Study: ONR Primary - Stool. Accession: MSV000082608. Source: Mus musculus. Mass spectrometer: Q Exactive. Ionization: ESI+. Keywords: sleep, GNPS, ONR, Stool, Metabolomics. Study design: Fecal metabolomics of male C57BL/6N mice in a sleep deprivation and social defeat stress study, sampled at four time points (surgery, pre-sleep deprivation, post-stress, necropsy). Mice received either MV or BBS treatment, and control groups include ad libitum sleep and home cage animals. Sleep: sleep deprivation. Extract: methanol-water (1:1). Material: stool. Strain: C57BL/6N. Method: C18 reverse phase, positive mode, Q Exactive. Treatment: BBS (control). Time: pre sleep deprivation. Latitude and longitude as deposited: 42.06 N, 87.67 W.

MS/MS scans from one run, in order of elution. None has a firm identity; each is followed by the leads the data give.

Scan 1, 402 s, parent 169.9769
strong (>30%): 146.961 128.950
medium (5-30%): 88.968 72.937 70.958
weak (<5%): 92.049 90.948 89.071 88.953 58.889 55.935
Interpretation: Reads as inorganic or metal-containing ion. Confidence 0.80.

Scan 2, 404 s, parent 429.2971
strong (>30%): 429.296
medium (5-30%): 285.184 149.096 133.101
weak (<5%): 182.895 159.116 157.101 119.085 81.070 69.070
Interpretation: Ranked ion formulas (unconfirmed): C27H41O4+ (93% of fragment height). By mass alone: 159.116 C12H15+, 157.101 C12H13+, 149.096 C10H13O+, 133.101 C10H13+, 119.085 C9H11+, 81.070 C6H9+, 69.070 C5H9+.

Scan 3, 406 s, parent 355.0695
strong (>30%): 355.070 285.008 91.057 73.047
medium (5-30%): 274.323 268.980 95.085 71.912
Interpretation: Reads as siloxane background ion. Confidence 0.95.

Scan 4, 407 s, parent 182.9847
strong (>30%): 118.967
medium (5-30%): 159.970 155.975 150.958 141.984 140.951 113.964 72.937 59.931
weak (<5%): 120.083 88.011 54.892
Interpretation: Reads as inorganic or metal-containing ion. Confidence 0.80.

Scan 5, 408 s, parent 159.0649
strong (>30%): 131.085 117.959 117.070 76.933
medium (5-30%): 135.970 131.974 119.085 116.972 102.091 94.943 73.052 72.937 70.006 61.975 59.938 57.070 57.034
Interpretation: Reads as inorganic or metal-containing ion. This scan alone may not settle the call. Confidence 0.78.

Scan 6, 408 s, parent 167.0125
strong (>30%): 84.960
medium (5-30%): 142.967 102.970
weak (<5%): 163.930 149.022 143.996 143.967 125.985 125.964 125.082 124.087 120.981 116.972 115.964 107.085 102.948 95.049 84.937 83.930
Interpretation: Reads as inorganic or metal-containing ion. Confidence 0.80.

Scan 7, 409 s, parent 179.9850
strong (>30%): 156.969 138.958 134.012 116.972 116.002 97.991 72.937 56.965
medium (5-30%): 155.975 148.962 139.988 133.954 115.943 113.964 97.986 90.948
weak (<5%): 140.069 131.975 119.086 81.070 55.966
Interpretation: Probably not a sample metabolite as such: iron adduct ion, FeC5H6N3O+. Confidence 0.94.

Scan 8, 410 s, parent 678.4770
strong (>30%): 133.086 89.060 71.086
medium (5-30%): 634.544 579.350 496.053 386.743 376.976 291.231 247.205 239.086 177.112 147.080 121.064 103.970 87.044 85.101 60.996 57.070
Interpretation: [M+NH4]+ of C35H64O11; a weak lead is CC(C)CCCCCCc1ccc(OCCOCCOCCOCCOCCOCCOCCOCCOCCOCCO)cc1 or something close to it. Confidence 0.52.
Structure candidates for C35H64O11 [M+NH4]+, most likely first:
- 29% CCCCCCCCCc1ccc(OCCOCCOCCOCCOCCOCCOCCOCCOCCOCCO)cc1
- 14% CCCCCCC(C)(C)c1ccc(OCCOCCOCCOCCOCCOCCOCCOCCOCCOCCO)cc1
- 6% CC(C)C(C)CC(C)(C)c1ccc(OCCOCCOCCOCCOCCOCCOCCOCCOCCOCCO)cc1
- 3% CC(C)CCCCCCc1ccc(OCCOCCOCCOCCOCCOCCOCCOCCOCCOCCO)cc1
- 48% other
Peaks:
- m/z 57.070 C4H9+
- m/z 71.086 C5H11+
- m/z 85.101 C6H13+
- m/z 87.044 C4H7O2+
- m/z 89.060 C4H9O2+
- m/z 121.064 C8H9O+
- m/z 133.086 C6H13O3+
- m/z 147.080 C10H11O+
- m/z 177.112 C8H17O4+
- m/z 239.086 C19H11+
- m/z 247.205 C17H27O+
- m/z 291.231 C19H31O2+

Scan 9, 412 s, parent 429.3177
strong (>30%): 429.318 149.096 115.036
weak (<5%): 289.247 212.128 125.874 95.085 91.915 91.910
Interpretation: Best ion formula, uncertain: C22H46NaO6+. This scan alone may not settle the call. Confidence 0.70.
Peaks:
- m/z 95.085 C7H11+
- m/z 115.036 C3H8NaO3+
- m/z 149.096 C10H13O+
- m/z 429.318 C22H46NaO6+ (precursor)

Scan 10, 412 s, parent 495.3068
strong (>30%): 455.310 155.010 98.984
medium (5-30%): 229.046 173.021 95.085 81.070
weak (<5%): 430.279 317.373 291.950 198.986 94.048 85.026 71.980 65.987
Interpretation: Tentatively the lipid LPG O-18:2 (C24H47O8P, [M+H]+). Confidence 0.52.
Peaks:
- m/z 81.070 C6H9+
- m/z 95.085 C7H11+
- m/z 98.984 H4O4P+
- m/z 155.010 C3H8O5P+
- m/z 173.021 C3H10O6P+
- m/z 229.046 C6H14O7P+

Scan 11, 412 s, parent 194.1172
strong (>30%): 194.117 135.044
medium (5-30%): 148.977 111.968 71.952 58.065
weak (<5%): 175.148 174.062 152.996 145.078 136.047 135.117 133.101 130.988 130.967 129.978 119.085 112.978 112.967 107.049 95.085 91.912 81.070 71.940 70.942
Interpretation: [M]+ of C11H16NO2; best candidate, uncertain: (4-carboxyphenyl)methyl-trimethylazanium, C[N+](C)(C)Cc1ccc(C(=O)O)cc1. Confidence 0.52.
Structure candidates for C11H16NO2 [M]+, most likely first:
- 52% (4-carboxyphenyl)methyl-trimethylazanium, C[N+](C)(C)Cc1ccc(C(=O)O)cc1
- 48% other
Peaks:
- m/z 58.065 C3H8N+
- m/z 135.044 C8H7O2+ (loss of C3H9N)
- m/z 194.117 C11H16NO2+ (precursor)

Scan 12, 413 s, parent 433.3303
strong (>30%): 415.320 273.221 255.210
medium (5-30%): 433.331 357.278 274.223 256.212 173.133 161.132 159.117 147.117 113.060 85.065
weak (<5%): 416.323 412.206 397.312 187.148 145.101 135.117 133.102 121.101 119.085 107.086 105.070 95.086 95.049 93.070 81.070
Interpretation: [M+H]+ of C27H44O4; a weak lead is Barbourgenin, CC1C2C(CC3C4CCC5CC(O)CCC5(C)C4CCC32C)OC12CCC(CO)CO2 or something close to it. Confidence 0.50.
Peaks:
- m/z 85.065 C5H9O+
- m/z 113.060 C6H9O2+
- m/z 147.117 C11H15+
- m/z 159.117 C12H15+
- m/z 161.132 C12H17+
- m/z 173.133 C13H17+
- m/z 255.210 C19H27+
- m/z 273.221 C19H29O+
- m/z 357.278 C24H37O2+ (loss of C3H8O2)
- m/z 415.320 C27H43O3+ (loss of H2O)
- m/z 433.331 C27H45O4+ (precursor)

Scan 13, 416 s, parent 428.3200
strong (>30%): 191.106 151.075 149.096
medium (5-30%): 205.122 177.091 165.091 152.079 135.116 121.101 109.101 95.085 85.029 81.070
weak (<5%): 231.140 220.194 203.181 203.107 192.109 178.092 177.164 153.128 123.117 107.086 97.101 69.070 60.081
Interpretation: Best ion formula, uncertain: C20H46NO8+. The call may need more than this one scan. Confidence 0.52.
Peaks:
- m/z 81.070 C6H9+
- m/z 85.029 C4H5O2+
- m/z 95.085 C7H11+
- m/z 109.101 C8H13+
- m/z 121.101 C9H13+
- m/z 135.116 C10H15+
- m/z 149.096 C10H13O+
- m/z 151.075 C9H11O2+
- m/z 165.091 C10H13O2+
- m/z 177.091 C11H13O2+
- m/z 191.106 C12H15O2+
- m/z 205.122 C13H17O2+

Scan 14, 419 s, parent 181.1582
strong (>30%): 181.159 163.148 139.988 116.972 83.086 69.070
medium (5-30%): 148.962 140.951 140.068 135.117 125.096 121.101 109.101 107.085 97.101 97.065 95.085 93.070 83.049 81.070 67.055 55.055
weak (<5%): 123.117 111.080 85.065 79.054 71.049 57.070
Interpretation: The ion is C12H21O+. Confidence 1.00.
Peaks:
- m/z 55.055 C4H7+
- m/z 67.055 C5H7+
- m/z 69.070 C5H9+
- m/z 71.049 C4H7O+
- m/z 81.070 C6H9+
- m/z 83.049 C5H7O+ (loss of C7H14)
- m/z 83.086 C6H11+ (loss of C6H10O)
- m/z 93.070 C7H9+ (loss of C5H12O)
- m/z 95.085 C7H11+ (loss of C5H10O)
- m/z 97.065 C6H9O+ (loss of C6H12)
- m/z 97.101 C7H13+ (loss of C5H8O)
- m/z 107.085 C8H11+ (loss of C4H10O)
- m/z 109.101 C8H13+ (loss of C4H8O)
- m/z 111.080 C7H11O+ (loss of C5H10)
- m/z 121.101 C9H13+ (loss of C3H8O)
- m/z 123.117 C9H15+ (loss of C3H6O)
- m/z 125.096 C8H13O+ (loss of C4H8)
- m/z 135.117 C10H15+ (loss of C2H6O)
- m/z 163.148 C12H19+ (loss of H2O)
- m/z 181.159 C12H21O+ (precursor)

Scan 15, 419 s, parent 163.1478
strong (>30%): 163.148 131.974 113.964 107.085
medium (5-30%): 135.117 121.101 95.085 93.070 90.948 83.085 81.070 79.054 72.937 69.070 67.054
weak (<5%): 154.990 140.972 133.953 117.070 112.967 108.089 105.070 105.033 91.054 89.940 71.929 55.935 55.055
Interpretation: The ion is C12H19+.

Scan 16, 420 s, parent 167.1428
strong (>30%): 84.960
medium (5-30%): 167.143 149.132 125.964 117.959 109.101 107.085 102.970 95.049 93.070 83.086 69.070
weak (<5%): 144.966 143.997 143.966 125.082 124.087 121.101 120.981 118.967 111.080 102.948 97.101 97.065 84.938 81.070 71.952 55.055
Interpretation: The ion is C11H19O+. Some main peaks are unassigned, so the spectrum may be mixed.

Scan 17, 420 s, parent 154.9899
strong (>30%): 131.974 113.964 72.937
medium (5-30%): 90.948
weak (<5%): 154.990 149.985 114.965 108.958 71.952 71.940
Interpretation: Reads as inorganic or metal-containing ion. Confidence 0.80.

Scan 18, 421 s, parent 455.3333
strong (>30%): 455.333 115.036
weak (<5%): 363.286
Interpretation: Ion C24H48NaO6+, likely [M+Na]+ of C24H48O6; structure open. Confidence 1.00.
Peaks:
- m/z 115.036 C3H8NaO3+
- m/z 363.286 C21H40NaO3+ (loss of C3H8O3)
- m/z 455.333 C24H48NaO6+ (precursor)

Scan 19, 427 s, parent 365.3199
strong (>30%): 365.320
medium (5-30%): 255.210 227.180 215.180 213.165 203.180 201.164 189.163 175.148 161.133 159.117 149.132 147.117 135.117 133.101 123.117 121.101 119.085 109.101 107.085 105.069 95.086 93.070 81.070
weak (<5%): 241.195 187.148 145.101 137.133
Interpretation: Best ion formula, uncertain: C27H41+. Confidence 0.88.
Peaks:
- m/z 81.070 C6H9+
- m/z 93.070 C7H9+
- m/z 95.086 C7H11+
- m/z 105.069 C8H9+
- m/z 107.085 C8H11+
- m/z 109.101 C8H13+
- m/z 119.085 C9H11+
- m/z 121.101 C9H13+
- m/z 123.117 C9H15+
- m/z 133.101 C10H13+
- m/z 135.117 C10H15+
- m/z 137.133 C10H17+
- m/z 145.101 C11H13+
- m/z 147.117 C11H15+
- m/z 149.132 C11H17+
- m/z 159.117 C12H15+
- m/z 161.133 C12H17+
- m/z 175.148 C13H19+
- m/z 187.148 C14H19+
- m/z 189.163 C14H21+
- m/z 201.164 C15H21+
- m/z 203.180 C15H23+
- m/z 215.180 C16H23+
- m/z 241.195 C18H25+
- m/z 255.210 C19H27+
- m/z 365.320 C27H41+ (precursor)
